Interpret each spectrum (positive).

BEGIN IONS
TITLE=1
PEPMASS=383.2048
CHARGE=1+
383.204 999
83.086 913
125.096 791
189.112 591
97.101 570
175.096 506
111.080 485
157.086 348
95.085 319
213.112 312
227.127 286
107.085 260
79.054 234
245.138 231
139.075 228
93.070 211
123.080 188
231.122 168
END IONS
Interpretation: Ion formula probably C20H31O7+. This ion alone may not settle the call. Retention time: 244 s.
Annotated peaks: 79.054 C6H7+ | 83.086 C6H11+ | 93.070 C7H9+ | 95.085 C7H11+ | 97.101 C7H13+ | 107.085 C8H11+ | 111.080 C7H11O+ | 123.080 C8H11O+ | 125.096 C8H13O+ | 139.075 C8H11O2+ | 157.086 C8H13O3+ | 175.096 C8H15O4+ | 189.112 C9H17O4+ | 213.112 C11H17O4+ | 227.127 C12H19O4+ | 231.122 C11H19O5+ | 245.138 C12H21O5+ | 383.204 precursor

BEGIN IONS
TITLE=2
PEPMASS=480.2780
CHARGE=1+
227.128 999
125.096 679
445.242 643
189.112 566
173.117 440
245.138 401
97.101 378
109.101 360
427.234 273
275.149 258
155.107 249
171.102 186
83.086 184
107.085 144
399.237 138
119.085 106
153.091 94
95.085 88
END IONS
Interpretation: Ion formula probably C22H42NO10+. Retention time: 248 s.
Annotated peaks: 83.086 C6H11+ | 95.085 C7H11+ | 97.101 C7H13+ | 107.085 C8H11+ | 109.101 C8H13+ | 119.085 C9H11+ | 125.096 C8H13O+ | 153.091 C9H13O2+ | 155.107 C9H15O2+ | 171.102 C9H15O3+ | 173.117 C9H17O3+ | 189.112 C9H17O4+ | 227.128 C12H19O4+ | 245.138 C12H21O5+ | 275.149 C13H23O6+ | 399.237 C21H35O7+ | 445.242 C22H37O9+

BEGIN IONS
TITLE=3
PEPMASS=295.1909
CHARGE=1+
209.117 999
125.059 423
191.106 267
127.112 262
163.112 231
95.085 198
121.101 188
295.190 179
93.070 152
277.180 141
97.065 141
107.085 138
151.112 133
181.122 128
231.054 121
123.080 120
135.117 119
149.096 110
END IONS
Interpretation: Likely formula C17H26O4 ([M+H]+, ion C17H27O4+). Retention time: 232 s.
Annotated peaks: 93.070 C7H9+ | 95.085 C7H11+ | 97.065 C6H9O+ | 107.085 C8H11+ | 121.101 C9H13+ | 123.080 C8H11O+ | 125.059 C7H9O2+ | 127.112 C8H15O+ | 135.117 C10H15+ | 149.096 C10H13O+ | 151.112 C10H15O+ | 163.112 C11H15O+ | 181.122 C11H17O2+ | 191.106 C12H15O2+ | 209.117 C12H17O3+ | 277.180 C17H25O3+ | 295.190 precursor

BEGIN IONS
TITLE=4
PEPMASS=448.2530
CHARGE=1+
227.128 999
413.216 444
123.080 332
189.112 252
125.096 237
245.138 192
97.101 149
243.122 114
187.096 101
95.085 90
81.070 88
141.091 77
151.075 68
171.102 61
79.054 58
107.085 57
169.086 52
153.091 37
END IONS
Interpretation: Ion formula probably C21H38NO9+. Retention time: 249 s.
Annotated peaks: 79.054 C6H7+ | 81.070 C6H9+ | 95.085 C7H11+ | 97.101 C7H13+ | 107.085 C8H11+ | 123.080 C8H11O+ | 125.096 C8H13O+ | 141.091 C8H13O2+ | 151.075 C9H11O2+ | 169.086 C9H13O3+ | 171.102 C9H15O3+ | 187.096 C9H15O4+ | 189.112 C9H17O4+ | 227.128 C12H19O4+ | 243.122 C12H19O5+ | 245.138 C12H21O5+ | 413.216 C21H33O8+

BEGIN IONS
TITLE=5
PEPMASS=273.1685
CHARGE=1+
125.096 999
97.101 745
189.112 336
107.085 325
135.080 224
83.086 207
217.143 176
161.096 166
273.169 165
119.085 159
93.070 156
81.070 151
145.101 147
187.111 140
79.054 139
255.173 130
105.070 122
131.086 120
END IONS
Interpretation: Ion formula probably C14H25O5+. Retention time: 253 s.
Annotated peaks: 79.054 C6H7+ | 81.070 C6H9+ | 83.086 C6H11+ | 93.070 C7H9+ | 97.101 C7H13+ | 105.070 C8H9+ | 107.085 C8H11+ | 119.085 C9H11+ | 125.096 C8H13O+ | 131.086 C10H11+ | 135.080 C9H11O+ | 145.101 C11H13+ | 161.096 C11H13O+ | 187.111 C13H15O+ | 189.112 C9H17O4+ | 217.143 C11H21O4+ | 273.169 precursor

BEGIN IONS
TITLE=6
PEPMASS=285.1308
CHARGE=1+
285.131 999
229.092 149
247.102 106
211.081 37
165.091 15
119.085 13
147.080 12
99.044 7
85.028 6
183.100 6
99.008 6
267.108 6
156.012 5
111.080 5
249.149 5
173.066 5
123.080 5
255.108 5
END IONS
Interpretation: Ion formula probably C12H22NaO6+. This ion alone may not settle the call. Retention time: 181 s.

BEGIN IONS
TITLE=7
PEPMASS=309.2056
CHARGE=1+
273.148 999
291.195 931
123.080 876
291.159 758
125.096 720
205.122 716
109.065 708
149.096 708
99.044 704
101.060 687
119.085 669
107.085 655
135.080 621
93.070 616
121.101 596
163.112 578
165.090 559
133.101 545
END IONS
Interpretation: Ion formula C18H29O4+; adduct and structure open. Retention time: 220 s.
Annotated peaks: 93.070 C7H9+ | 99.044 C5H7O2+ | 101.060 C5H9O2+ | 107.085 C8H11+ | 109.065 C7H9O+ | 119.085 C9H11+ | 121.101 C9H13+ | 123.080 C8H11O+ | 125.096 C8H13O+ | 133.101 C10H13+ | 135.080 C9H11O+ | 149.096 C10H13O+ | 163.112 C11H15O+ | 165.090 C10H13O2+ | 205.122 C13H17O2+ | 291.195 C18H27O3+

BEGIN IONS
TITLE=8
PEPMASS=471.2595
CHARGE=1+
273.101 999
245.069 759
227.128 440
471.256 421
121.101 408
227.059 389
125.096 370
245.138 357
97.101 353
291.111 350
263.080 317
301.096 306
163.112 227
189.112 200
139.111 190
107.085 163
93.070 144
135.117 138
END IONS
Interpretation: Ion formula probably C24H39O9+. A better scan would help confirm this. Retention time: 257 s.

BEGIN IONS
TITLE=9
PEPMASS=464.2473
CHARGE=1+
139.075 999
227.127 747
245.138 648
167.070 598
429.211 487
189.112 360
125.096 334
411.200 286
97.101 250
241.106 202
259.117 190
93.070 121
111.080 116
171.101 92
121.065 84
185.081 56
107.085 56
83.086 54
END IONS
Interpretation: Ion formula probably C21H38NO10+. Retention time: 227 s.
Annotated peaks: 83.086 C6H11+ | 93.070 C7H9+ | 97.101 C7H13+ | 107.085 C8H11+ | 111.080 C7H11O+ | 121.065 C8H9O+ | 125.096 C8H13O+ | 139.075 C8H11O2+ | 167.070 C9H11O3+ | 171.101 C9H15O3+ | 185.081 C9H13O4+ | 189.112 C9H17O4+ | 227.127 C12H19O4+ | 241.106 C12H17O5+ | 245.138 C12H21O5+ | 259.117 C12H19O6+ | 411.200 C21H31O8+ | 429.211 C21H33O9+

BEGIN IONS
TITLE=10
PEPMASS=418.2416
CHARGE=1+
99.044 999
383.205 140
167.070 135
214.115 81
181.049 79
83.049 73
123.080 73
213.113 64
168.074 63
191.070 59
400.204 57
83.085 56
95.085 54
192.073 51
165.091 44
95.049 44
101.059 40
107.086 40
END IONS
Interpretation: Neutral losses: H2O + NH3 to 383.205. Fragments with one fitting formula: 123.080 C8H11O+, 99.044 C5H7O2+, 95.085 C7H11+, 83.085 C6H11+, 83.049 C5H7O+. No formula scored well. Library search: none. Retention time: 231 s.

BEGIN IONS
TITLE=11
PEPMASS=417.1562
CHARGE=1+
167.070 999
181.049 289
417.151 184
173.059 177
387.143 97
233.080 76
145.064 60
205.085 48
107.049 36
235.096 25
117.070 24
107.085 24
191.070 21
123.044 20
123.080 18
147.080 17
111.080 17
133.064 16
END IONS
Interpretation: Formula candidates: C21H26N2O5P+ 0.12; C19H29O8S+ 0.09. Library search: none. Retention time: 194 s.

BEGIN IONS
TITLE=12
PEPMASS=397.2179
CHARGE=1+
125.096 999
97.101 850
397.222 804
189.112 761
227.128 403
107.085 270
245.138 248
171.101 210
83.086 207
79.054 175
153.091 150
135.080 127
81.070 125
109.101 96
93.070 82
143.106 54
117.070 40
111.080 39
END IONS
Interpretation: Fragments with one fitting formula: 171.101 C9H15O3+, 153.091 C9H13O2+, 143.106 C8H15O2+, 135.080 C9H11O+, 125.096 C8H13O+, 109.101 C8H13+, 107.085 C8H11+, 97.101 C7H13+, 93.070 C7H9+, 83.086 C6H11+, 81.070 C6H9+, 79.054 C6H7+. No formula scored well. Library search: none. Retention time: 256 s.

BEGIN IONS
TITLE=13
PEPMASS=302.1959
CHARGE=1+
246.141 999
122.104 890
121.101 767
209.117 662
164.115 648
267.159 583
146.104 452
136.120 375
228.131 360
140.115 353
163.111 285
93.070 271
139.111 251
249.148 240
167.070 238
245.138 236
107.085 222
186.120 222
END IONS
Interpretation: Ion formula probably C15H28NO5+. Retention time: 183 s.

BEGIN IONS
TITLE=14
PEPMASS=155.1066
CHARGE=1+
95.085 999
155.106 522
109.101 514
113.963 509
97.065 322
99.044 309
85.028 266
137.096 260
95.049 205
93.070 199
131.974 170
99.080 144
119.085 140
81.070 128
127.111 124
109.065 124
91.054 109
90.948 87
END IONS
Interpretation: Likely formula C9H14O2 ([M+H]+, ion C9H15O2+). Retention time: 215 s.
Annotated peaks: 81.070 C6H9+ | 85.028 C4H5O2+ | 91.054 C7H7+ | 93.070 C7H9+ | 95.049 C6H7O+ | 95.085 C7H11+ | 97.065 C6H9O+ | 99.044 C5H7O2+ | 99.080 C6H11O+ | 109.065 C7H9O+ | 109.101 C8H13+ | 119.085 C9H11+ | 127.111 C8H15O+ | 137.096 C9H13O+ | 155.106 precursor
Structure candidates for C9H14O2 [M+H]+, most likely first: 0.08 4-Oxo-2-nonenal, CCCCCC(=O)C=CC=O | 0.08 5-pentyl-3H-furan-2-one, CCCCCC1=CCC(=O)O1 | 0.03 2-propan-2-ylcyclohexane-1,4-dione, CC(C)C1CC(=O)CCC1=O | 0.81 something else

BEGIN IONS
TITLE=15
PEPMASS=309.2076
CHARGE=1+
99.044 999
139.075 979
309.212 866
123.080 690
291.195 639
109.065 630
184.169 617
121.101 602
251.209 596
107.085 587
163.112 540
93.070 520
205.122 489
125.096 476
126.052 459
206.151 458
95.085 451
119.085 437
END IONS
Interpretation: Fragments with one fitting formula: 163.112 C11H15O+, 125.096 C8H13O+, 123.080 C8H11O+, 121.101 C9H13+, 119.085 C9H11+, 109.065 C7H9O+, 107.085 C8H11+, 99.044 C5H7O2+, 95.085 C7H11+, 93.070 C7H9+. No formula scored well. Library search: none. Retention time: 203 s.

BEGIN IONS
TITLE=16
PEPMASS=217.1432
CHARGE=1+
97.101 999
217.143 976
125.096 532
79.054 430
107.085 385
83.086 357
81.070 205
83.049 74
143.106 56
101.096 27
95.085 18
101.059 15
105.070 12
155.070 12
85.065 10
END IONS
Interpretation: A weak lead: MG 8:0;O, C11H22O5, [M+H-H2O]+. Retention time: 160 s.
Annotated peaks: 79.054 C6H7+ | 81.070 C6H9+ | 83.049 C5H7O+ | 83.086 C6H11+ | 97.101 C7H13+ | 107.085 C8H11+ | 125.096 C8H13O+ | 143.106 C8H15O2+ | 217.143 precursor

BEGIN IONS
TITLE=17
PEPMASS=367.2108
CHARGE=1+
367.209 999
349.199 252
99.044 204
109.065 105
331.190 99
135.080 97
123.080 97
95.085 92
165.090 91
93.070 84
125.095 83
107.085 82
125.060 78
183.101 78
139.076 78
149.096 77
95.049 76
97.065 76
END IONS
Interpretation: Ion formula C20H31O6+; adduct and structure open. Retention time: 211 s.
Annotated peaks: 93.070 C7H9+ | 95.049 C6H7O+ | 95.085 C7H11+ | 97.065 C6H9O+ | 99.044 C5H7O2+ | 107.085 C8H11+ | 109.065 C7H9O+ | 123.080 C8H11O+ | 125.060 C7H9O2+ | 125.095 C8H13O+ | 135.080 C9H11O+ | 139.076 C8H11O2+ | 149.096 C10H13O+ | 165.090 C10H13O2+ | 183.101 C10H15O3+ | 331.190 C20H27O4+ | 367.209 precursor

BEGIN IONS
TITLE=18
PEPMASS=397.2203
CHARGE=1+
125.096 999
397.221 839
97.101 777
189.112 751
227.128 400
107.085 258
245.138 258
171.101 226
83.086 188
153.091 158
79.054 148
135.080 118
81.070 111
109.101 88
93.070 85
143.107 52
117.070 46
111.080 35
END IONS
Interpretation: Ion formula probably C21H33O7+. This ion alone may not settle the call. Retention time: 257 s.
Annotated peaks: 79.054 C6H7+ | 81.070 C6H9+ | 83.086 C6H11+ | 93.070 C7H9+ | 97.101 C7H13+ | 107.085 C8H11+ | 109.101 C8H13+ | 117.070 C9H9+ | 125.096 C8H13O+ | 135.080 C9H11O+ | 143.107 C8H15O2+ | 153.091 C9H13O2+ | 171.101 C9H15O3+ | 189.112 C9H17O4+ | 227.128 C12H19O4+ | 245.138 C12H21O5+ | 397.221 precursor

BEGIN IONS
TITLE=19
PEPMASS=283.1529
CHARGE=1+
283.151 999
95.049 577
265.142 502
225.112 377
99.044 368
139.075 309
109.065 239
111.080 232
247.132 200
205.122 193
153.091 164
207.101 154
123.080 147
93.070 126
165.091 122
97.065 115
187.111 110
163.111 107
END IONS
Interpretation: Neutral losses: H2O to 265.142, 2 H2O to 247.132. Fragments with one fitting formula: 163.111 C11H15O+, 153.091 C9H13O2+, 123.080 C8H11O+, 111.080 C7H11O+, 109.065 C7H9O+, 99.044 C5H7O2+, 97.065 C6H9O+, 95.049 C6H7O+, 93.070 C7H9+. No formula scored well. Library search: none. Retention time: 163 s.

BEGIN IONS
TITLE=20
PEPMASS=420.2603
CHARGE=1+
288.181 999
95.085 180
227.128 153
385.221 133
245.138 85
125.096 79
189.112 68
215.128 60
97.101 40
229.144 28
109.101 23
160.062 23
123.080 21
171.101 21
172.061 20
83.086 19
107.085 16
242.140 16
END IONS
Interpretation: Ion formula probably C20H38NO8+. A better scan would help confirm this. Retention time: 255 s.

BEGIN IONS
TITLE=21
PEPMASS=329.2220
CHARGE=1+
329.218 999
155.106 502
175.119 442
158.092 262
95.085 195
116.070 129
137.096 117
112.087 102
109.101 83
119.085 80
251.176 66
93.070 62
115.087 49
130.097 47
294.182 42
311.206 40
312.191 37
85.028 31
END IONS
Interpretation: Neutral losses: C6H6 to 251.176. Fragments with one fitting formula: 155.106 C9H15O2+, 137.096 C9H13O+, 119.085 C9H11+, 116.070 C5H10NO2+, 115.087 C5H11N2O+, 112.087 C5H10N3+, 109.101 C8H13+, 95.085 C7H11+, 93.070 C7H9+, 85.028 C4H5O2+. No formula scored well. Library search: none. Retention time: 220 s.

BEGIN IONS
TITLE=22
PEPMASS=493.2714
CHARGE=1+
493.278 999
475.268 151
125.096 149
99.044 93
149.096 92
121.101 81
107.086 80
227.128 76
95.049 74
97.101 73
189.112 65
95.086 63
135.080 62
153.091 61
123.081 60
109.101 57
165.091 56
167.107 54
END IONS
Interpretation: Fragments with one fitting formula: 167.107 C10H15O2+, 165.091 C10H13O2+, 153.091 C9H13O2+, 149.096 C10H13O+, 135.080 C9H11O+, 125.096 C8H13O+, 123.081 C8H11O+, 121.101 C9H13+, 109.101 C8H13+, 107.086 C8H11+, 99.044 C5H7O2+, 97.101 C7H13+, 95.086 C7H11+, 95.049 C6H7O+. No formula scored well. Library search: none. Retention time: 232 s.

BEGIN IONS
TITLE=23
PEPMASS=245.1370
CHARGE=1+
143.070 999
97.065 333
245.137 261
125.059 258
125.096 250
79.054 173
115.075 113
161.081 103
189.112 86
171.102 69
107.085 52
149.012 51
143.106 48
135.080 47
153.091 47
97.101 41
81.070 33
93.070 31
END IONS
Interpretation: Ion formula probably C12H21O5+. This ion alone may not settle the call. Retention time: 196 s.
Annotated peaks: 79.054 C6H7+ | 97.065 C6H9O+ | 97.101 C7H13+ | 107.085 C8H11+ | 115.075 C6H11O2+ | 125.059 C7H9O2+ | 125.096 C8H13O+ | 135.080 C9H11O+ | 143.070 C7H11O3+ | 143.106 C8H15O2+ | 153.091 C9H13O2+ | 161.081 C7H13O4+ | 171.102 C9H15O3+ | 189.112 C9H17O4+ | 245.137 precursor

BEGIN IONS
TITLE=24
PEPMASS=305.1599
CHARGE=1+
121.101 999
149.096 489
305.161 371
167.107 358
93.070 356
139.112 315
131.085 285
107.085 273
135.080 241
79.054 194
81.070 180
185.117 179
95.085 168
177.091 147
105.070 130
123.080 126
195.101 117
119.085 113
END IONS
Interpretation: Likely formula C14H24O7 ([M+H]+, ion C14H25O7+). Retention time: 162 s.
Annotated peaks: 79.054 C6H7+ | 81.070 C6H9+ | 93.070 C7H9+ | 95.085 C7H11+ | 105.070 C8H9+ | 107.085 C8H11+ | 119.085 C9H11+ | 121.101 C9H13+ | 123.080 C8H11O+ | 131.085 C10H11+ | 135.080 C9H11O+ | 139.112 C9H15O+ | 149.096 C10H13O+ | 167.107 C10H15O2+ | 177.091 C11H13O2+ | 185.117 C10H17O3+ | 195.101 C11H15O3+ | 305.161 precursor

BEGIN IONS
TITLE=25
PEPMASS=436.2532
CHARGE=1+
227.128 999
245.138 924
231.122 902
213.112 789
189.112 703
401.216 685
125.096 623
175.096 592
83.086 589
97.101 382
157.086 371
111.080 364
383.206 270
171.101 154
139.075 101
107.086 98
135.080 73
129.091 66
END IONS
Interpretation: Ion formula probably C20H38NO9+. Retention time: 244 s.
Annotated peaks: 83.086 C6H11+ | 97.101 C7H13+ | 107.086 C8H11+ | 111.080 C7H11O+ | 125.096 C8H13O+ | 129.091 C7H13O2+ | 135.080 C9H11O+ | 139.075 C8H11O2+ | 157.086 C8H13O3+ | 171.101 C9H15O3+ | 175.096 C8H15O4+ | 189.112 C9H17O4+ | 213.112 C11H17O4+ | 227.128 C12H19O4+ | 231.122 C11H19O5+ | 245.138 C12H21O5+ | 383.206 C20H31O7+ | 401.216 C20H33O8+

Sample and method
Study organism: Homo sapiens
Mass spectrometer: Q Exactive
Material: surface swab
Setting: house
Extract: ethanol
Data set: Homechem LCMS data
